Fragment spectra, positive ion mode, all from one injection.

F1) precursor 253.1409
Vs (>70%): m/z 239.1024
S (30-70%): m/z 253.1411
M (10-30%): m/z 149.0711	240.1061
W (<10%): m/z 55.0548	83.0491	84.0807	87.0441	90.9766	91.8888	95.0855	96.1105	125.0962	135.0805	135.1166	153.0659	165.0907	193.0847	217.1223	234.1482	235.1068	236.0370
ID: The ion is C12H22NaO4+. Another ion of the same compound would help confirm this. Some main peaks are unassigned, so the spectrum may be mixed. tR 157 s.

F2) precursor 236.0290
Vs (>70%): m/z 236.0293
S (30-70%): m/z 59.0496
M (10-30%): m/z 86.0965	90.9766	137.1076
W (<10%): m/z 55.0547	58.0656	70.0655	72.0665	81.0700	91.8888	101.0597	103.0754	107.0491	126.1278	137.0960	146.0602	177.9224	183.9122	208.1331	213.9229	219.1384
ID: Not annotated. tR 148 s.

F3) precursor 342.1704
Vs (>70%): m/z 265.0857 [C17H13O3+ loss of C3H11NO]	297.1119 [C18H17O4+ loss of C2H7N]	342.1697 [C20H24NO4+ precursor]
S (30-70%): m/z 70.0653 [C4H8N+]	86.0964 [C5H12N+]	185.1650	229.1544	275.1227
M (10-30%): m/z 58.0655 [C3H8N+]	72.0810 [C4H10N+]	133.0860	180.0654 [C9H10NO3+]	198.0762 [C9H12NO4+]	199.1810	211.1442	230.1579	266.0893	298.1158
W (<10%): m/z 183.1494	242.1174 [C15H16NO2+]	245.1283	287.1385
ID: Tentative composition C20H24NO4+. tR 156 s.

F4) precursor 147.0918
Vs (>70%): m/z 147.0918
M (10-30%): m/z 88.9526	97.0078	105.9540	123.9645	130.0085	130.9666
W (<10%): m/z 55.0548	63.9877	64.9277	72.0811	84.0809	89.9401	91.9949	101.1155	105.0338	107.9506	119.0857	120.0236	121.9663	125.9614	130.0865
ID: Small ions: 119.0857 C9H11+, 55.0548 C4H7+. tR 132 s.

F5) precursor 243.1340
Vs (>70%): m/z 227.0848
S (30-70%): m/z 86.0965 [C5H12N+]
M (10-30%): m/z 84.0444 [C4H6NO+]	84.0811 [C5H10N+]	126.0914 [C7H12NO+]	130.0502 [C5H8NO3+]	132.1022 [C6H14NO2+]	147.0768 [C5H11N2O3+ loss of C6H8O]	161.1327	197.1290 [C10H17N2O2+ loss of CH2O2]	207.1381	225.1487
W (<10%): m/z 81.0701 [C6H9+]	94.0653 [C6H8N+]	102.0915 [C5H12NO+]	107.0857 [C8H11+]	119.0858 [C9H11+]	121.1014 [C9H13+]	123.0805 [C8H11O+]	129.0662 [C5H9N2O2+]	201.1237 [C9H17N2O3+ loss of C2H2O]	243.1341 [C11H19N2O4+ precursor]
ID: Tentative composition C11H19N2O4+. Class: Carboxylic acids and derivatives. tR 142 s.
Candidates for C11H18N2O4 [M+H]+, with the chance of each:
- Pyroglutamylleucine, CC(C)CC(NC(=O)C1CCC(=O)N1)C(=O)O: 14%
- 2-[(5-oxopyrrolidine-2-carbonyl)amino]hexanoic acid, CCCCC(NC(=O)C1CCC(=O)N1)C(=O)O: 4%
- PyroglutamylIsoleucine, CCC(C)C(NC(=O)C1CCC(=O)N1)C(=O)O: 3%
- none of these: 79%

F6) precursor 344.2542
Vs (>70%): m/z 86.0964 [C5H12N+]
S (30-70%): m/z 72.0810 [C4H10N+]	185.1651 [C10H21N2O+]
M (10-30%): m/z 70.0654 [C4H8N+]	199.1808 [C11H23N2O+]	204.0632	213.1598 [C11H21N2O2+]
W (<10%): m/z 87.0998	110.0714 [C5H8N3+]	121.1014	186.1685	199.1451	207.0496	214.1635	227.1751 [C12H23N2O2+]	228.1785	231.1698 [C11H23N2O3+]	245.1859 [C12H25N2O3+ loss of C5H9NO]
ID: Tentatively Val-Leu-Ile, CCC(C)C(NC(=O)C(CC(C)C)NC(=O)C(N)C(C)C)C(=O)O or a related isomer (C17H33N3O4, [M+H]+). tR 162 s.

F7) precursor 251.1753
Vs (>70%): m/z 251.1752 [C14H23N2O2+ precursor]
W (<10%): m/z 72.0810 [C4H10N+]	101.0597 [C5H9O2+]	112.9664	118.0134	120.0809 [C8H10N+]	151.1232 [C9H15N2+]	180.0662	192.1010	208.1332 [C12H18NO2+ loss of C2H5N]
ID: Tentative composition C14H23N2O2+. tR 131 s.

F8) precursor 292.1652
Vs (>70%): m/z 260.1392 [C14H18N3O2+ loss of CH4O]	292.1654 [C15H22N3O3+ precursor]
S (30-70%): m/z 106.0652 [C7H8N+]
M (10-30%): m/z 131.0606 [C8H7N2+]	147.0806 [C10H11O+]	261.1426
W (<10%): m/z 69.0338	87.0441 [C4H7O2+]	89.0598	99.0441 [C5H7O2+]	107.0685	115.0543	132.0808 [C9H10N+]	133.0861	217.0972 [C12H13N2O2+ loss of C3H9NO]	218.1003	252.1202
ID: C15H22N3O3+; most likely C15H21N3O3 as [M+H]+. No structure assigned. tR 162 s.
Candidates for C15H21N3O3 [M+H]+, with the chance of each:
- COCCN1C(=O)COC2CN(Cc3ccncc3)CC21: 8%
- COCCN1C(=O)NC(=N)C1(C)CCc1ccc(O)cc1: 3%
- none of these: 89%

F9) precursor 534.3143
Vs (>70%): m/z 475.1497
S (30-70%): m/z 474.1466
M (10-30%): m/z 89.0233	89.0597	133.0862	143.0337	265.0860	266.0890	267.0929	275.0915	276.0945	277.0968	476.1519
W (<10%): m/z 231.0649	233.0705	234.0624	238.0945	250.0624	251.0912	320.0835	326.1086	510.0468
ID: Small ions: 133.0862 C6H13O3+, 89.0597 C4H9O2+, 89.0233 C3H5O3+. Commonly read as 89.0597 (polyethylene glycol unit), though other structures fit. tR 147 s.

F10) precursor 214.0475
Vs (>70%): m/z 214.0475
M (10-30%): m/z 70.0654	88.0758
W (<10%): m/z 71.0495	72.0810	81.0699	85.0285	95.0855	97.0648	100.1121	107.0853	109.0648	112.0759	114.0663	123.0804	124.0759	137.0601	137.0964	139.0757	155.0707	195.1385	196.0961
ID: Tentative composition C10H9NNaO3+. Another ion of the same compound would help confirm this. tR 146 s.

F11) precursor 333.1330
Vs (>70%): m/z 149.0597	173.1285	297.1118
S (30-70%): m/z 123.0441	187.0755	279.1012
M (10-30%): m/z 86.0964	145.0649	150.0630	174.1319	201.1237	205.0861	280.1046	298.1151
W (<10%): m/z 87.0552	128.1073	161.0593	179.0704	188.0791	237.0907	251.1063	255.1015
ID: Precursor loses 2 H2O to 297.1118, 3 H2O to 279.1012, C6H10O4 to 187.0755. Small ions: 173.1285 C8H17N2O2+, 123.0441 C7H7O2+, 87.0552 C3H7N2O+, 86.0964 C5H12N+. Commonly read as 86.0964 (leucine or isoleucine immonium), though other structures fit. tR 156 s.

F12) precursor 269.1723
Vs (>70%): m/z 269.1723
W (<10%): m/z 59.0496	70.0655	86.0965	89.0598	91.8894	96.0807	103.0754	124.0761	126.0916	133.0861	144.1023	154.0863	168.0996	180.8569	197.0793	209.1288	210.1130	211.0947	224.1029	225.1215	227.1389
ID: Small ions: 133.0861 C6H13O3+, 103.0754 C5H11O2+, 96.0807 C6H10N+, 89.0598 C4H9O2+, 86.0965 C5H12N+, 70.0655 C4H8N+, 59.0496 C3H7O+. Commonly read as 133.0861 (polyethylene glycol unit), 89.0598 (polyethylene glycol unit), 86.0965 (leucine or isoleucine immonium), though other structures fit. tR 131 s.

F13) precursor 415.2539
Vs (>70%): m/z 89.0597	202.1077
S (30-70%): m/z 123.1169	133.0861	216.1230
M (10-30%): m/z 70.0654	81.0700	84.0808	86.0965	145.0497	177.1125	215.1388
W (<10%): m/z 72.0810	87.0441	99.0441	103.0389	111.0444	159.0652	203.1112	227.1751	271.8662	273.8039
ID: Small ions: 159.0652 C7H11O4+, 145.0497 C6H9O4+, 133.0861 C6H13O3+, 123.1169 C9H15+, 111.0444 C6H7O2+, 103.0389 C4H7O3+, 99.0441 C5H7O2+, 89.0597 C4H9O2+, 87.0441 C4H7O2+, 86.0965 C5H12N+, 84.0808 C5H10N+, 81.0700 C6H9+, 72.0810 C4H10N+, 70.0654 C4H8N+. Commonly read as 133.0861 (polyethylene glycol unit), 89.0597 (polyethylene glycol unit), 86.0965 (leucine or isoleucine immonium), though other structures fit. tR 151 s.

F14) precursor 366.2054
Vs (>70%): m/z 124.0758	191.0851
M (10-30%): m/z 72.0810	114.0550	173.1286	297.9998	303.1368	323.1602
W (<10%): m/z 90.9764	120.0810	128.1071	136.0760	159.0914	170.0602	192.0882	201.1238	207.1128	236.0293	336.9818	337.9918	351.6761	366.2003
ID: Formula candidates: C15H32N3O5S+ 0.10. Small ions: 173.1286 C8H17N2O2+, 159.0914 C10H11N2+, 136.0760 C8H10NO+, 128.1071 C7H14NO+, 124.0758 C7H10NO+, 120.0810 C8H10N+, 114.0550 C5H8NO2+, 72.0810 C4H10N+. tR 147 s.

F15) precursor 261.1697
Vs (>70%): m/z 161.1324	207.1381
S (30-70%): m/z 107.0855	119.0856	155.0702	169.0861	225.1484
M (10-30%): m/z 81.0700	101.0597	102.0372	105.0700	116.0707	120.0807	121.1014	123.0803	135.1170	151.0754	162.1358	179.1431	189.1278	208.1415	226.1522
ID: Precursor loses 2 H2O to 225.1484, 3 H2O to 207.1381. Small ions: 120.0807 C8H10N+, 101.0597 C5H9O2+, 81.0700 C6H9+. tR 142 s.

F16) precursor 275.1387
Vs (>70%): m/z 70.0654 [C4H8N+]
S (30-70%): m/z 131.0493 [C9H7O+]	275.1390 [C15H19N2O3+ precursor]
M (10-30%): m/z 134.0814 [C5H12NO3+]
W (<10%): m/z 55.0547	69.0983	71.0493 [C4H7O+]	86.0965 [C5H12N+]	90.9766	91.8893	132.0527	132.1019 [C6H14NO2+]	170.1088	176.0709 [C10H10NO2+ loss of C5H9NO]	197.8912	219.9607	239.0911	246.9426	258.1697	260.1820
ID: C15H19N2O3+; most likely C15H18N2O3 as [M+H]+. No structure assigned. Class: Carboxylic acids and derivatives. This scan alone may not settle the call. tR 140 s.
Candidates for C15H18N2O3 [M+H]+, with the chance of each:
- O=C(O)C1Cc2ccccc2CN1C(=O)C1CCCN1: 29%
- O=C(NC1(C(=O)O)Cc2ccccc2C1)C1CCCN1 (in silico): 5%
- O=C(O)C1c2ccccc2CCN1C(=O)C1CCCN1: 3%
- none of these: 63%

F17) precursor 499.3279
Vs (>70%): m/z 112.1121 [C7H14N+]
S (30-70%): m/z 129.1387 [C7H17N2+]	206.1176 [C12H16NO2+]	499.3269 [C28H43N4O4+ precursor]
M (10-30%): m/z 70.0654 [C4H8N+]	84.0808 [C5H10N+]	107.0492 [C7H7O+]	113.1155	277.1910 [C16H25N2O2+]
W (<10%): m/z 58.0656 [C3H8N+]	68.9489	72.0810 [C4H10N+]	75.9399	83.0260	86.0964	88.9042	130.1422	149.0594 [C9H9O2+]	205.1334 [C12H17N2O+]	207.1207	215.1393 [C10H19N2O3+]	275.9617
ID: Tentatively O=C(CCc1ccccc1O)NCCCNCCCCNCCCNC(=O)CCc1ccccc1O or a related isomer (C28H42N4O4, [M+H]+). Class: Phenols. tR 141 s.
Candidates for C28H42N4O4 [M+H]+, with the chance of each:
- O=C(CCc1ccccc1O)NCCCNCCCCNCCCNC(=O)CCc1ccccc1O: 17%
- NCCCNCCCCN(CCCNC(=O)CCc1ccc(O)cc1)C(=O)CCc1ccc(O)cc1 (in silico): 7%
- O=C(CCc1ccc(O)cc1)NCCCNCCCCNCCCNC(=O)CCc1ccc(O)cc1: 4%
- none of these: 72%

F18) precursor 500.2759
Vs (>70%): m/z 130.0865 [C6H12NO2+]	206.1176 [C12H16NO2+]
S (30-70%): m/z 84.0808 [C5H10N+]
M (10-30%): m/z 107.0491 [C7H7O+]	112.1120 [C7H14N+]	130.1228 [C7H16NO+]	205.1335 [C12H17N2O+]	207.1210	277.1912 [C16H25N2O2+]	500.2751 [C27H38N3O6+ precursor]
W (<10%): m/z 70.0654 [C4H8N+]	95.8795	139.8407	149.0601 [C9H9O2+]	180.9233	189.1183	220.1333 [C13H18NO2+]	223.1440 [C12H19N2O2+]	253.7378	334.2126 [C18H28N3O3+]	352.2218	425.0755
ID: C27H38N3O6+; most likely C27H37N3O6 as [M+H]+. No structure assigned. tR 163 s.
Candidates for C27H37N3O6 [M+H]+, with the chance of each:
- O=C(CO)NCCCCN(CCCNC(=O)CCc1ccc(O)cc1)C(=O)CCc1ccc(O)cc1 (in silico): 15%
- none of these: 85%

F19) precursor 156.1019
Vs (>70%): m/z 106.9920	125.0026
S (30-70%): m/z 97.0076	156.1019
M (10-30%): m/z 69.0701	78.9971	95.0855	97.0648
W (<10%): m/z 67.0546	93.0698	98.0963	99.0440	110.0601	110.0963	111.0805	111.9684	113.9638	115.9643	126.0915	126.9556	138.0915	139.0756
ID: The ion is C8H14NO2+. Some main peaks are unassigned, so the spectrum may be mixed. tR 134 s.

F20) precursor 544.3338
Vs (>70%): m/z 89.0597 [C4H9O2+]
S (30-70%): m/z 87.0440 [C4H7O2+]	99.0441 [C5H7O2+]	133.0860 [C6H13O3+]
M (10-30%): m/z 69.0338 [C4H5O+]	83.0492 [C5H7O+]	111.0441 [C6H7O2+]	155.0705 [C8H11O3+]	173.0811 [C8H13O4+]	195.1228 [C8H19O5+]	499.2759 [C22H43O12+ loss of C2H7N]
W (<10%): m/z 90.0631	125.0598 [C7H9O2+]	129.0547 [C6H9O3+]	135.0594	177.1125 [C8H17O4+]	204.0737	277.7636	312.0539	403.0956	507.9717	517.1291
ID: Tentative composition C24H50NO12+. tR 155 s.

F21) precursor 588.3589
Vs (>70%): m/z 89.0597 [C4H9O2+]	133.0862 [C6H13O3+]
S (30-70%): m/z 87.0441 [C4H7O2+]	99.0441 [C5H7O2+]
M (10-30%): m/z 69.0338 [C4H5O+]	83.0492 [C5H7O+]	111.0442 [C6H7O2+]	125.0598 [C7H9O2+]	155.0703 [C8H11O3+]	173.0810 [C8H13O4+]	305.1588 [C14H25O7+]	543.3011 [C24H47O13+ loss of C2H7N]
W (<10%): m/z 56.0510	91.0878	95.9628	131.0705 [C6H11O3+]	147.8523	160.9822	202.2155	203.7702	307.6759
ID: C26H54NO13+; most likely C26H50O13 as [M+NH4]+. No structure assigned. tR 159 s.

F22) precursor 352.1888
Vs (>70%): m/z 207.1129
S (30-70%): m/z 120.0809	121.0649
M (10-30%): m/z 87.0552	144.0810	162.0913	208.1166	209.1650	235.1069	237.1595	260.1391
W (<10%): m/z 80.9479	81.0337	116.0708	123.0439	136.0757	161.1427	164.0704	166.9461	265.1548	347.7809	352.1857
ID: Small ions: 144.0810 C10H10N+, 136.0757 C8H10NO+, 123.0439 C7H7O2+, 121.0649 C8H9O+, 120.0809 C8H10N+, 116.0708 C5H10NO2+, 87.0552 C3H7N2O+, 81.0337 C5H5O+. Commonly read as 120.0809 (phenylalanine immonium), though other structures fit. tR 142 s.

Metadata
Sample origin: Homo sapiens
Acquired on: Q Exactive
Study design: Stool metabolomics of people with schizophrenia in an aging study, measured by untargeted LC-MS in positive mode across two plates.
Method: positive mode, Q Exactive
Clinical group: schizophrenia
Material: stool
Study: Schizophrenia and aging study
